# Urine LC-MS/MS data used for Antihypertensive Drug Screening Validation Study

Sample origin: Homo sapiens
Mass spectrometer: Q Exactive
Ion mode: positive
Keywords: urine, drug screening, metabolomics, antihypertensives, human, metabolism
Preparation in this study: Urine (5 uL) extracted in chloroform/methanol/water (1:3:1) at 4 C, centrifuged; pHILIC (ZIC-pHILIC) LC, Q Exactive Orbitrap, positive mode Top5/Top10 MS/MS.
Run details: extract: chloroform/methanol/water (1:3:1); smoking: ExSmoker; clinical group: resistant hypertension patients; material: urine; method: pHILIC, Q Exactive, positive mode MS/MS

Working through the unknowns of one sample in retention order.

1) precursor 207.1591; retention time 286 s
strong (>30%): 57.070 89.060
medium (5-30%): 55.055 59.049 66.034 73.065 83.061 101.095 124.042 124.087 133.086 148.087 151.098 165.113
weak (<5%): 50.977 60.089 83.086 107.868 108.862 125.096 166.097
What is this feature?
Small ions: 151.098 C7H11N4+, 148.087 C8H10N3+, 133.086 C6H13O3+, 124.087 C6H10N3+, 89.060 C4H9O2+, 83.061 C4H7N2+, 73.065 C4H9O+, 66.034 C4H4N+, 59.049 C3H7O+, 57.070 C4H9+. Possible markers: 133.086 (polyethylene glycol unit), 89.060 (polyethylene glycol unit).

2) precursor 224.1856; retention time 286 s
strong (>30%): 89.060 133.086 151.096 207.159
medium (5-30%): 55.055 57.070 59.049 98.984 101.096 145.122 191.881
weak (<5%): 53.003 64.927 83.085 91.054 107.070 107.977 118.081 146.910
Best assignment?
No confident match or formula.

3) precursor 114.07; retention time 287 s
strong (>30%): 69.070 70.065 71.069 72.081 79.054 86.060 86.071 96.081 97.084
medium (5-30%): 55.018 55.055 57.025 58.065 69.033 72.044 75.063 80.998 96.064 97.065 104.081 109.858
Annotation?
No annotation.

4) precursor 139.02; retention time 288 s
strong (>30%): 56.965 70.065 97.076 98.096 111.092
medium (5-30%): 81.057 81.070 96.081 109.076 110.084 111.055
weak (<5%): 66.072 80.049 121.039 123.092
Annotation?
Not annotated.

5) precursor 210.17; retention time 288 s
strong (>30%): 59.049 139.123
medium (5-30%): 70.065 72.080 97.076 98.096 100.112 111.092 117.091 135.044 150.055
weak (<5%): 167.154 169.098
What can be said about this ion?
Small ions: 139.123 C8H15N2+, 111.092 C6H11N2+, 97.076 C5H9N2+.

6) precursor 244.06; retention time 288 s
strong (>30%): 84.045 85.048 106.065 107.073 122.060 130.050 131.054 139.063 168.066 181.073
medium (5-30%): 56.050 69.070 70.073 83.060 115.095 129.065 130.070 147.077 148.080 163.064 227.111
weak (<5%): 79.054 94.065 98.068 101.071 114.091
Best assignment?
Small ions: 168.066 C8H10NO3+, 147.077 C5H11N2O3+, 130.050 C5H8NO3+, 129.065 C5H9N2O2+, 122.060 C7H8NO+, 106.065 C7H8N+, 84.045 C4H6NO+, 83.060 C4H7N2+, 69.070 C5H9+, 56.050 C3H6N+. Possible markers: 84.045 (glutamate or glutamine fragment).

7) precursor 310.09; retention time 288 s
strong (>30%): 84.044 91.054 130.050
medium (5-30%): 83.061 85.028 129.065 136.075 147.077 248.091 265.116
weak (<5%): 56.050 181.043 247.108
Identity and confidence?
Small ions: 147.077 C5H11N2O3+, 136.075 C8H10NO+, 130.050 C5H8NO3+, 129.065 C5H9N2O2+, 91.054 C7H7+, 85.028 C4H5O2+, 84.044 C4H6NO+, 83.061 C4H7N2+. Possible markers: 91.054 (benzyl or tropylium), 84.044 (glutamate or glutamine fragment).

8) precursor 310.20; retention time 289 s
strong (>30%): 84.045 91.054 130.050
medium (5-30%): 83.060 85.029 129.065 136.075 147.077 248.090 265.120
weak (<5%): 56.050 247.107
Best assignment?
Small ions: 136.075 C8H10NO+, 130.050 C5H8NO3+, 91.054 C7H7+, 85.029 C4H5O2+, 84.045 C4H6NO+, 83.060 C4H7N2+. Possible markers: 91.054 (benzyl or tropylium), 84.045 (glutamate or glutamine fragment).

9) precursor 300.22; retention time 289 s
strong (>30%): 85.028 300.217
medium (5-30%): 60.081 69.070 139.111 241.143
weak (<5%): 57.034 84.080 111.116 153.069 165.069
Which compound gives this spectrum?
Small ions: 85.028 C4H5O2+, 69.070 C5H9+, 60.081 C3H10N+. Possible markers: 85.028 (the acylcarnitine marker).

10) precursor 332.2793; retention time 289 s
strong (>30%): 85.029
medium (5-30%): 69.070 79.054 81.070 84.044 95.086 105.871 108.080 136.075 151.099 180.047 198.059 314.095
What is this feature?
Small ions: 108.080 C7H10N+, 95.086 C7H11+, 85.029 C4H5O2+, 84.044 C4H6NO+, 81.070 C6H9+, 79.054 C6H7+, 69.070 C5H9+.

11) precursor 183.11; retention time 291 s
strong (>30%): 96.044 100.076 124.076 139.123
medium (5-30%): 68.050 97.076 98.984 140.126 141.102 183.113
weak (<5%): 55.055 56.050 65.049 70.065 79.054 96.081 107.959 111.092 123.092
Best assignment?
Small ions: 141.102 C7H13N2O+, 100.076 C5H10NO+.

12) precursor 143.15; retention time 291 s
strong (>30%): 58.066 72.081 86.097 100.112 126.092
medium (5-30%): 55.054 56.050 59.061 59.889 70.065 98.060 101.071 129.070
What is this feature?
The ion at 72.081 would be the monomer if this is a proton-bound dimer.

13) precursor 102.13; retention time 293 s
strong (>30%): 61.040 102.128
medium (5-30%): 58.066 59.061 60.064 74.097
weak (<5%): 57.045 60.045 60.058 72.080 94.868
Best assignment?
Small ions: 58.066 C3H8N+.

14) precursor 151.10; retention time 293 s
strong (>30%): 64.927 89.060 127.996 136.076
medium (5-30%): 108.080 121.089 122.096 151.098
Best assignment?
Small ions: 136.076 C8H10NO+, 108.080 C7H10N+. Possible markers: 136.076 (tyrosine immonium).

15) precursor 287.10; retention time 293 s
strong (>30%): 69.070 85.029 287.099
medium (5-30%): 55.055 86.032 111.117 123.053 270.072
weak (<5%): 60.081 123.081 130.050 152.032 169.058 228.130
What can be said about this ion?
Small ions: 85.029 C4H5O2+, 69.070 C5H9+, 60.081 C3H10N+, 55.055 C4H7+. Possible markers: 85.029 (the acylcarnitine marker).

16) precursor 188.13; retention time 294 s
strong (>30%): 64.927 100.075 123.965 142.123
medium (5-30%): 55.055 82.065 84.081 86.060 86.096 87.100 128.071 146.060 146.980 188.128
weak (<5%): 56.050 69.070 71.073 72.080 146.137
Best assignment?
Small ions: 84.081 C5H10N+, 82.065 C5H8N+, 55.055 C4H7+.

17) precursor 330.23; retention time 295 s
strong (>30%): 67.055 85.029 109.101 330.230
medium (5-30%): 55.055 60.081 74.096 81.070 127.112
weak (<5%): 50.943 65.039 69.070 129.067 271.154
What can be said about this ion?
Small ions: 127.112 C8H15O+, 109.101 C8H13+, 85.029 C4H5O2+, 81.070 C6H9+, 74.096 C4H12N+, 67.055 C5H7+, 65.039 C5H5+, 60.081 C3H10N+, 55.055 C4H7+. Possible markers: 85.029 (the acylcarnitine marker).

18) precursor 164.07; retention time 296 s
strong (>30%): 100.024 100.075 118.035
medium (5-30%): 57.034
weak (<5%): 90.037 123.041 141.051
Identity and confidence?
Small ions: 100.075 C5H10NO+, 57.034 C3H5O+.

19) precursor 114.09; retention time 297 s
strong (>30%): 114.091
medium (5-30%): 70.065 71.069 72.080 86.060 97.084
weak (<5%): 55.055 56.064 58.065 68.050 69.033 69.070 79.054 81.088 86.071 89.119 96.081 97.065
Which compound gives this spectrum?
Small ions: 97.065 C6H9O+, 96.081 C6H10N+, 86.071 C3H8N3+, 86.060 C4H8NO+, 72.080 C4H10N+, 70.065 C4H8N+, 69.070 C5H9+, 69.033 C4H5O+, 68.050 C4H6N+, 58.065 C3H8N+, 55.055 C4H7+. Possible markers: 70.065 (proline immonium).
